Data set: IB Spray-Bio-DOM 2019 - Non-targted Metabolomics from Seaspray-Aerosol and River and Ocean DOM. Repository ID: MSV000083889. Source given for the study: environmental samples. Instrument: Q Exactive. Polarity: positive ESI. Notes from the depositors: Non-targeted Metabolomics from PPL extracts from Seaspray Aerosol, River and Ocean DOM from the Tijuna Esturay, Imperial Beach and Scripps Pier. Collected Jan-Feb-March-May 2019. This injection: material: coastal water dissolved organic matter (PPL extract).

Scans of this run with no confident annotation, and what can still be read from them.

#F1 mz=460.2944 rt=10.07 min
1) 85.1015 (5) (C6H13+)
2) 89.0599 (54) (C4H9O2+)
3) 95.0857 (2)
4) 107.0705 (6) (C4H11O3+)
5) 133.0862 (34)
6) 151.0967 (6) (C6H15O4+)
7) 177.1125 (7) (C8H17O4+)
8) 195.1231 (100) (C8H19O5+)
9) 313.2570 (6) (C19H37OS+ (CH9NO7 lost))
10) 357.2835 (7)
11) 363.3113 (25) (C20H43O5+ (H3NO3S lost))
[M+NH4]+ of C20H42O8S; probably CCCCCCCCCCCCOCCOCCOCCOCCOS(=O)(=O)O or a near isomer. Likely class: Organic sulfuric acids and derivatives.
Possible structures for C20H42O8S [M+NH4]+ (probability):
  CCCCCCCCCCCCOCCOCCOCCOCCOS(=O)(=O)O (0.73)
  none of these (0.27)

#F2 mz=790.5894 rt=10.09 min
1) 81.0702 (2)
2) 87.0443 (5) (C4H7O2+)
3) 97.0650 (4)
4) 99.0806 (8) (C6H11O+)
5) 101.0963 (7) (C6H13O+)
6) 115.0756 (23) (C6H11O2+)
7) 117.0548 (2)
8) 117.0912 (100) (C6H13O2+)
9) 145.0861 (2)
10) 157.1225 (4)
11) 159.1383 (3)
12) 175.1332 (41) (C9H19O3+)
13) 233.1752 (13) (C12H25O4+)
14) 291.2174 (3)
15) 447.3462 (2)
[M+NH4]+ of C39H80O14, probably CC(O)COC(C)COC(C)COC(C)COC(C)COC(C)COC(C)COC(C)COC(C)COC(C)COC(C)COC(C)COC(C)CO. Likely class: Organooxygen compounds.
Possible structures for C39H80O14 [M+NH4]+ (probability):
  CC(O)COC(C)COC(C)COC(C)COC(C)COC(C)COC(C)COC(C)COC(C)COC(C)COC(C)COC(C)COC(C)CO (0.76)
  none of these (0.24)

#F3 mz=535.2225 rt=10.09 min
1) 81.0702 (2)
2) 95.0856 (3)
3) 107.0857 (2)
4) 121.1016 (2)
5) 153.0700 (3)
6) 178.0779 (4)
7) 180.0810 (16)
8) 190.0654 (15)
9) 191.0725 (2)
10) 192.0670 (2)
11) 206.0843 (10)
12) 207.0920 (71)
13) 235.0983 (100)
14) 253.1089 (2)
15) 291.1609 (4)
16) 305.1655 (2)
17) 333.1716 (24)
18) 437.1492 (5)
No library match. Candidate ion formulas, none certain: C25H35N4O7S+ (97% of fragment height).

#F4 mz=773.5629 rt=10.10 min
1) 81.0702 (3)
2) 87.0443 (4) (C4H7O2+)
3) 97.0649 (6) (C6H9O+)
4) 99.0806 (8) (C6H11O+)
5) 101.0964 (7) (C6H13O+)
6) 115.0756 (30) (C6H11O2+)
7) 117.0548 (4)
8) 117.0912 (100) (C6H13O2+)
9) 145.0860 (2)
10) 157.1223 (4) (C9H17O2+)
11) 159.1382 (3)
12) 175.1332 (32) (C9H19O3+)
13) 233.1750 (9) (C12H25O4+)
14) 419.1778 (3)
15) 447.3471 (3)
[M+H]+ of C39H80O14; best candidate, uncertain: CC(O)COC(C)COC(C)COC(C)COC(C)COC(C)COC(C)COC(C)COC(C)COC(C)COC(C)COC(C)COC(C)CO. Likely class: Organooxygen compounds.
Possible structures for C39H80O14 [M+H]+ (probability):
  CC(O)COC(C)COC(C)COC(C)COC(C)COC(C)COC(C)COC(C)COC(C)COC(C)COC(C)COC(C)COC(C)CO (0.64)
  none of these (0.36)

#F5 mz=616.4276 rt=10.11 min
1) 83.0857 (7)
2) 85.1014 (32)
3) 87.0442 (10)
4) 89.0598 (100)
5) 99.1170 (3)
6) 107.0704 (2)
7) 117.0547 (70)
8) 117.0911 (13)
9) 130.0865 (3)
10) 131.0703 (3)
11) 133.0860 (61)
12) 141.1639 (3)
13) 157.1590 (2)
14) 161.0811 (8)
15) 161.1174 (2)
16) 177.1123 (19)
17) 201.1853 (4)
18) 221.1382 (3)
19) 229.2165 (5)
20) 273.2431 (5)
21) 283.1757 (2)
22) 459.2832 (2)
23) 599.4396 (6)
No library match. Candidate ion formulas, none certain: C29H62NO12+ (94% of fragment height). Low-mass fragments fit 161.0811 C7H13O4+, 117.0911 C6H13O2+, 117.0547 C5H9O3+, 89.0598 C4H9O2+, 87.0442 C4H7O2+, 85.1014 C6H13+, 83.0857 C6H11+.

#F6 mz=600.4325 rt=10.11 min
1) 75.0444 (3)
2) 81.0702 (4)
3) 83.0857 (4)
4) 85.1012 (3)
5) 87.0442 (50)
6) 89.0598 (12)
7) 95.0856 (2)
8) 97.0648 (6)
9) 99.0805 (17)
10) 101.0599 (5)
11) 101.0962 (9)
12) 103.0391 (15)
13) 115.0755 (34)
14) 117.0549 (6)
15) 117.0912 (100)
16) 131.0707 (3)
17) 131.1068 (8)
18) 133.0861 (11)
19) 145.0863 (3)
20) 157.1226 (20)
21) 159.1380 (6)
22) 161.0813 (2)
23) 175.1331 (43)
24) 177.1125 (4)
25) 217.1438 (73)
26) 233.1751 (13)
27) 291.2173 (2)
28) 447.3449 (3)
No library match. Candidate ion formulas, none certain: C29H62NO11+ (100% of fragment height). Low-mass fragments fit 159.1380 C9H19O2+, 157.1226 C9H17O2+, 131.1068 C7H15O2+, 117.0912 C6H13O2+, 117.0549 C5H9O3+, 115.0755 C6H11O2+, 103.0391 C4H7O3+, 101.0962 C6H13O+, 101.0599 C5H9O2+, 99.0805 C6H11O+, 97.0648 C6H9O+, 89.0598 C4H9O2+, 87.0442 C4H7O2+.

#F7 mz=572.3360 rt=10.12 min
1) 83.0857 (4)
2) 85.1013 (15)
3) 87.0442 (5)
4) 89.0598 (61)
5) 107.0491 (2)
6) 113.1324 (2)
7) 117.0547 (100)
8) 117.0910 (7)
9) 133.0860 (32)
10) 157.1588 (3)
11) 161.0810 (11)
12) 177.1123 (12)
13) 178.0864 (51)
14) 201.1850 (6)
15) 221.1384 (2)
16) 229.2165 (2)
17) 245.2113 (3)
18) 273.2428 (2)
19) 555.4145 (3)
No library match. Candidate ion formulas, none certain: C29H51NO8P+ (97% of fragment height). Low-mass fragments fit 161.0810 C7H13O4+, 117.0910 C6H13O2+, 117.0547 C5H9O3+, 89.0598 C4H9O2+, 85.1013 C6H13+.

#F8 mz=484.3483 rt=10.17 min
1) 85.1014 (6) (C6H13+ from *CCCCCC)
2) 87.0442 (2)
3) 89.0598 (38) (C4H9O2+)
4) 103.0754 (2)
5) 113.1326 (2)
6) 117.0547 (100) (C5H9O3+ from *CCOCC(=O)OC)
7) 117.0911 (4)
8) 133.0860 (17)
9) 157.1588 (3)
10) 161.0810 (10) (C7H13O4+ from *CCOCCOCC(=O)OC)
11) 177.1123 (6) (C8H17O4+)
12) 201.1850 (5) (C12H25O2+ from *CCOCCOCCCCCCCC)
13) 245.2115 (3)
14) 355.1966 (3)
15) 467.3652 (3)
16) 484.3479 (6) (precursor)
[M+NH4]+ of C23H46O9, probably CCCCCCCCOCCOCCOCCOCCOCCOCCOCC(=O)OC. Likely class: Carboxylic acids and derivatives.
Possible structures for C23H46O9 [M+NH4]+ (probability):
  CCCCCCCCOCCOCCOCCOCCOCCOCCOCC(=O)OC (0.72)
  none of these (0.28)
